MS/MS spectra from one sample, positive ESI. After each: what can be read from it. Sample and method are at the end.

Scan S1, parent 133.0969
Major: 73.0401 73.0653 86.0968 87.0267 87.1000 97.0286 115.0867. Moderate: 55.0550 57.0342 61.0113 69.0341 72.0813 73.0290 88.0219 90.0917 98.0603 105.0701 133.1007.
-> Neutral losses: H2O to 115.0867, H2O + NH3 to 98.0603, HNCO to 90.0917. Ion C5H13N2O2+, likely [M+H]+ of C5H12N2O2; structure open. Elutes at 2.9 min.

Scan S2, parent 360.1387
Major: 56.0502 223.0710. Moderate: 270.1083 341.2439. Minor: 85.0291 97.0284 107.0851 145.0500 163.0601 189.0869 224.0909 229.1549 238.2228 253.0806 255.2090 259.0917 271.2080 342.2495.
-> Ion formula probably C14H22N3O8+. Elutes at 2.9 min.
Ranked candidates for C14H21N3O8 [M+H]+: Cn1cc(C2OC(CO)C(O)C2O)c(=O)n(CCC(N)C(=O)O)c1=O (0.49); none of these (0.51)

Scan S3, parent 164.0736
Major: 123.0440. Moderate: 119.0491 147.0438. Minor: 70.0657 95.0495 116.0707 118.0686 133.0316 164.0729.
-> Neutral losses: CH5N to 133.0316, CH2O2 to 118.0686. Ion formula probably C6H14NO2S+. This spectrum alone may not be enough to confirm it. Some main peaks are unassigned, so the spectrum may be mixed. Elutes at 2.9 min.

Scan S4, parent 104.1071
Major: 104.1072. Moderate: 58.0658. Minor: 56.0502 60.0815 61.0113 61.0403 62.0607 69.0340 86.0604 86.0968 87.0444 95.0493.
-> Neutral losses: C2H6O to 58.0658. Tentatively Choline, C[N+](C)(C)CCO or a related isomer (C5H14NO, [M]+). Likely class: Organonitrogen compounds. Elutes at 2.9 min.
Ranked candidates for C5H14NO [M]+: Choline, C[N+](C)(C)CCO (0.46); none of these (0.54)

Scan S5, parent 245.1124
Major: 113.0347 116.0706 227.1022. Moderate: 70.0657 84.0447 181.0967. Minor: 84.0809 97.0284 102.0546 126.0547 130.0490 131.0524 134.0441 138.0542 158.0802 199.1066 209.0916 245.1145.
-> Neutral losses: H2O to 227.1022, 2 H2O to 209.0916, CH2O2 + H2O to 181.0967, C5H7NO3 to 116.0706. Tentatively Glu-Pro, NC(CCC(=O)O)C(=O)N1CCCC1C(=O)O or a related isomer (C10H16N2O5, [M+H]+). Elutes at 2.9 min.
Ranked candidates for C10H16N2O5 [M+H]+: Glu-Pro, NC(CCC(=O)O)C(=O)N1CCCC1C(=O)O (0.37); none of these (0.63)

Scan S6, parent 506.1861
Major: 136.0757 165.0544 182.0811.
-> Neutral losses: C12H20O10 to 182.0811. Tentative formulas, best first: C21H32NO13+ (score 0.86, explains 82%). Top candidate: [M+NH4]+ of C21H28O13. Under C21H32NO13+: fragments: 182.0811 C9H12NO3+, 165.0544 C9H9O3+. Elutes at 2.9 min.

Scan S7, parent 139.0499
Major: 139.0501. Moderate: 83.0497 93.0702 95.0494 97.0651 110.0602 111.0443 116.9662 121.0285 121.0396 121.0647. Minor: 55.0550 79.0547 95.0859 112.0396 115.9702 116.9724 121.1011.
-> Neutral losses: H2O to 121.0396, HCN to 112.0396. Ion C6H7N2O2+, likely [M+H]+ of C6H6N2O2; structure open. Elutes at 3.0 min.

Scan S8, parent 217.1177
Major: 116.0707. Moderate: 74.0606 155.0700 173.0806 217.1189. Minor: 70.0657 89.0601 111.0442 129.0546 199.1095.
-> Tentatively H-thr-pro-oh, CC(O)C(N)C(=O)N1CCCC1C(=O)O or a related isomer (C9H16N2O4, [M+H]+). Elutes at 3.0 min.
Ranked candidates for C9H16N2O4 [M+H]+: H-thr-pro-oh, CC(O)C(N)C(=O)N1CCCC1C(=O)O (0.56); none of these (0.44)

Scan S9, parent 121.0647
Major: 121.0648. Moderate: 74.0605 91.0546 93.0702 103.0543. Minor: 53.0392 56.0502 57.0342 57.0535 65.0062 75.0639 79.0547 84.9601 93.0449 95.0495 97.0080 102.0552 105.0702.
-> Neutral losses: H2O to 103.0543, CO to 93.0702, CH2O to 91.0546, C2H2O to 79.0547. Ion formula probably C8H9O+. This spectrum alone may not be enough to confirm it. Elutes at 3.0 min.

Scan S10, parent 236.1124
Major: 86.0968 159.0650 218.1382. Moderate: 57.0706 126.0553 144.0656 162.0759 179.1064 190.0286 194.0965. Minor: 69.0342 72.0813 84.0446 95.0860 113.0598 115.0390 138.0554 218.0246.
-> Ion C9H18NO6+, likely [M+H]+ of C9H17NO6; structure open. Elutes at 3.0 min.
Ranked candidates for C9H17NO6 [M+H]+: CCC(=O)OC1OC(CO)C(O)C(O)C1N (0.08); CCC(=O)NC1C(O)OC(CO)C(O)C1O (0.04); none of these (0.88)

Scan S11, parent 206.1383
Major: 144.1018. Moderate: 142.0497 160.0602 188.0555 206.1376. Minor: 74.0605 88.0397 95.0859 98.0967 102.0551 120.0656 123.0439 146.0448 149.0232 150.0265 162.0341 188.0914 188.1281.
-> Neutral losses: H2O to 188.1281. Fragment formulas: 188.1281 C9H18NO3+, 144.1018 C7H14NO2+. Ion C9H20NO4+, likely [M+H]+ of C9H19NO4; structure open. Likely class: Carboxylic acids and derivatives. Elutes at 3.0 min.

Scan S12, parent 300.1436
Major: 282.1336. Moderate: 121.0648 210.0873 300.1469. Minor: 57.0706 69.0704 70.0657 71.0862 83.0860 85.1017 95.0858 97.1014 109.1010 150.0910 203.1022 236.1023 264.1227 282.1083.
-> Neutral losses: H2O to 282.1336. Ion C14H22NO6+, likely [M+H]+ of C14H21NO6; structure open. Elutes at 3.0 min.

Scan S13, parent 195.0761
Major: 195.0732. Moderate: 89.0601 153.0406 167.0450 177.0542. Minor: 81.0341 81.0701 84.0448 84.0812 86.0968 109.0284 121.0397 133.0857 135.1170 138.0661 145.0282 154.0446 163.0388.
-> Neutral losses: C2H4 to 167.0450. Fragments with one fitting formula: 138.0661 C6H8N3O+, 133.0857 C6H13O3+, 109.0284 C6H5O2+, 89.0601 C4H9O2+, 86.0968 C5H12N+, 84.0812 C5H10N+, 84.0448 C4H6NO+, 81.0701 C6H9+. Elutes at 3.1 min.

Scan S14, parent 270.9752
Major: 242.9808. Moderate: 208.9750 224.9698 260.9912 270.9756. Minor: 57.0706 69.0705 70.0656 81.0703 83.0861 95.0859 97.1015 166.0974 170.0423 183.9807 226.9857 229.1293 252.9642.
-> Neutral losses: H2O to 252.9642, CO to 242.9808, CH2O2 to 224.9698. Elutes at 3.1 min.

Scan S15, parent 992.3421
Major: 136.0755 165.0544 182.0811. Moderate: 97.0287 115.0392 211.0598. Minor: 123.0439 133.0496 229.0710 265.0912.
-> Fragments with one fitting formula: 136.0755 C8H10NO+, 133.0496 C5H9O4+, 123.0439 C7H7O2+, 115.0392 C5H7O3+, 97.0287 C5H5O2+. Elutes at 3.1 min.

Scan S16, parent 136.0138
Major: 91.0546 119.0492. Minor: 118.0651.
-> Composition C5H2N3O2+; not identified further. This ion alone may not settle the call. Some main peaks are unassigned, so the spectrum may be mixed. Elutes at 3.1 min.

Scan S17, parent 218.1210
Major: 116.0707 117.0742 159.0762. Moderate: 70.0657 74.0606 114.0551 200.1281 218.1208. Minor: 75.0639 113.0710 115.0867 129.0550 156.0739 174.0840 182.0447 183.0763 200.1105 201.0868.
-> Fragments with one fitting formula: 116.0707 C5H10NO2+, 114.0551 C5H8NO2+. Elutes at 3.1 min.

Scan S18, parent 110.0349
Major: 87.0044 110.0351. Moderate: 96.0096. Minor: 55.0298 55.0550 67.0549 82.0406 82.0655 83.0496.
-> Neutral losses: CO to 82.0406. Ion formula probably C4H4N3O+. Possibly formed in the source. Elutes at 3.1 min.

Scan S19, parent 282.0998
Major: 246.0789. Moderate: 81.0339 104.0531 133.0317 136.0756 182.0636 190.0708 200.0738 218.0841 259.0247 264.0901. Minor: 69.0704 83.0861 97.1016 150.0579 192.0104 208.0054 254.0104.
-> Neutral losses: H2O to 264.0901, 2 H2O to 246.0789, CH2O2 + H2O to 218.0841, C5H8O4 to 150.0579. Ion formula probably C10H20NO6S+. Elutes at 3.1 min.

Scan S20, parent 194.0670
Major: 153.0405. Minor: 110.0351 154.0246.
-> Main product ions: 153.0405 C5H5N4O2+, 110.0351 C4H4N3O+. Ion formula probably C7H8N5O2+. Elutes at 3.1 min.

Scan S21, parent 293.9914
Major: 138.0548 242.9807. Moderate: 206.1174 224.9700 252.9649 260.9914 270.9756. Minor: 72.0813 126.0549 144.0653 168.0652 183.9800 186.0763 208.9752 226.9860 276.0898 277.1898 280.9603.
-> Fragments with one fitting formula: 138.0548 C7H8NO2+, 126.0549 C6H8NO2+. Elutes at 3.1 min.

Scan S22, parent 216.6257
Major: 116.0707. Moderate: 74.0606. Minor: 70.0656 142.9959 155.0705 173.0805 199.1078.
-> No annotation. Elutes at 3.1 min.

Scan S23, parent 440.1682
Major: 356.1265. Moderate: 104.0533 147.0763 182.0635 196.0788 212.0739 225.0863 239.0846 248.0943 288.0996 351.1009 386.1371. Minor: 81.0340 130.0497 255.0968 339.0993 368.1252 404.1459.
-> Neutral losses: 3 H2O to 386.1371. Fragments with one fitting formula: 147.0763 C5H11N2O3+, 130.0497 C5H8NO3+. Tentative formulas, best first: C16H30N3O9S+ (score 0.16, explains 80%). Elutes at 3.1 min.

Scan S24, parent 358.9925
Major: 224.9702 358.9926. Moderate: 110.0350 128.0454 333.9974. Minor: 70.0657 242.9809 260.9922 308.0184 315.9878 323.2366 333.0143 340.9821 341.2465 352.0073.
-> Neutral losses: HNCO to 315.9878. Fragments with one fitting formula: 110.0350 C4H4N3O+. Elutes at 3.1 min.

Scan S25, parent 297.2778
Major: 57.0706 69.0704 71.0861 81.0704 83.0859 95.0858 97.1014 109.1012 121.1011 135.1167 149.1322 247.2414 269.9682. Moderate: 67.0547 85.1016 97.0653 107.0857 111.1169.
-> Tentatively the lipid FA 18:1 methyl ester (C19H36O2, [M+H]+). Elutes at 3.2 min.

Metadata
Organism or sample type: Mus musculus
Treatment: high-fat diet
Data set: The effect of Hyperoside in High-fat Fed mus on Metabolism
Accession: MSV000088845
